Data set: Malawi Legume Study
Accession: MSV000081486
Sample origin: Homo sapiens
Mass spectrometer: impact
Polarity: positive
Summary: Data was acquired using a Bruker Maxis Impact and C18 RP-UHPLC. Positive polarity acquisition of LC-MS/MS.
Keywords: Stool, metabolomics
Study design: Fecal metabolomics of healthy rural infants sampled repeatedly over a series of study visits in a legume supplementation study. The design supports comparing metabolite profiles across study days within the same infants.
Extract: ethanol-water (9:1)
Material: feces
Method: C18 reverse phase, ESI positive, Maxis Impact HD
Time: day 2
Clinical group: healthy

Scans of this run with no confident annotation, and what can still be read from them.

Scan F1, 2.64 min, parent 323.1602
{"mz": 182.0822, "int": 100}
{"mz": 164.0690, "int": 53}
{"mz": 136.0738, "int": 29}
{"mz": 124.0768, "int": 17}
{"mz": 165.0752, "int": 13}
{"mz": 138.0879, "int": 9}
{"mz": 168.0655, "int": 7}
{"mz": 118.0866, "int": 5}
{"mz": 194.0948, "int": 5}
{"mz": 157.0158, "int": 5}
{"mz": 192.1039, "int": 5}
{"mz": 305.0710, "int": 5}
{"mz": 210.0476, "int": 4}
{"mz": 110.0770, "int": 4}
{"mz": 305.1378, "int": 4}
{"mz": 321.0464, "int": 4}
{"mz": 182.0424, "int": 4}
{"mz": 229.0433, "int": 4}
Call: Best ion formula, uncertain: C16H23N2O5+. This scan alone may not settle the call.

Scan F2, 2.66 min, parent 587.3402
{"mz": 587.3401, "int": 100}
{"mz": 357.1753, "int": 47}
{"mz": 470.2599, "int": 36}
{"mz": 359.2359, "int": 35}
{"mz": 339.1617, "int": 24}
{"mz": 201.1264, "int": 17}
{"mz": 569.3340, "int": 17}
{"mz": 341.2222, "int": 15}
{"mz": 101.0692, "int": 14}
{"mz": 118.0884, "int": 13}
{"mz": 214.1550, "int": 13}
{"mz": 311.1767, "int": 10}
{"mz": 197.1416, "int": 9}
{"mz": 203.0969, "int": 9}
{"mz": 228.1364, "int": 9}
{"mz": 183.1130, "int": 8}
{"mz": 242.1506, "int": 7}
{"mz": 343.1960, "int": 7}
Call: Best ion formula, uncertain: C26H47N6O9+. Likely class: Carboxylic acids and derivatives. (p = 0.79).
Peak assignments: 183.1130: C9H15N2O2+; 201.1264: C14H17O+; 214.1550: C10H20N3O2+; 242.1506: C11H20N3O3+; 339.1617: C10H23N6O7+; 357.1753: C15H25N4O6+; 359.2359: C24H29N3+•; 470.2599: C21H36N5O7+; 587.3401: C26H47N6O9+ precursor
Ranked candidates for C26H46N6O9 [M+H]+: CCC(C)C(NC(=O)C(CCC(N)=O)NC(=O)C(CCC(N)=O)NC(=O)OC(C)(C)C)C(=O)NC(C(=O)O)C(C)C, p=0.05; CC(C)CC(NC(=O)C(N)CC(=O)O)C(=O)NC(CCC(N)=O)C(=O)NC(CC(C)C)C(=O)NC(C(=O)O)C(C)C (in silico), p=0.04; CCC(C)C(NC(=O)C(CCC(N)=O)NC(=O)C(CC(C)C)NC(=O)C(N)CC(=O)O)C(=O)NC(C(=O)O)C(C)C (in silico), p=0.03; other, p=0.88

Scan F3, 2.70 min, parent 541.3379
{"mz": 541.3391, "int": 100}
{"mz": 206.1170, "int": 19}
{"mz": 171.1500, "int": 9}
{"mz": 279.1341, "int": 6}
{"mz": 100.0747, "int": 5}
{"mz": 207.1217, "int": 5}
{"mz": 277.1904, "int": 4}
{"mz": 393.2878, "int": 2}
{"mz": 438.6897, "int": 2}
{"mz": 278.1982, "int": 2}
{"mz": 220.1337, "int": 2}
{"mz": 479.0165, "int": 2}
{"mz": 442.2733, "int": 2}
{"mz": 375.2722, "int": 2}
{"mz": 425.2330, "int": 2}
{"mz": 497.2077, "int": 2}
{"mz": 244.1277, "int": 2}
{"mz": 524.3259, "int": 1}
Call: Best ion formula, uncertain: C30H45N4O5+. This scan alone may not settle the call. (p = 0.77).
Peak assignments: 171.1500: C9H19N2O+; 206.1170: C12H16NO2+; 220.1337: C13H18NO2+; 277.1904: C16H25N2O2+; 278.1982: C16H26N2O2+•; 279.1341: C14H19N2O4+; 393.2878: C23H39NO4+•; 541.3391: C30H45N4O5+ precursor
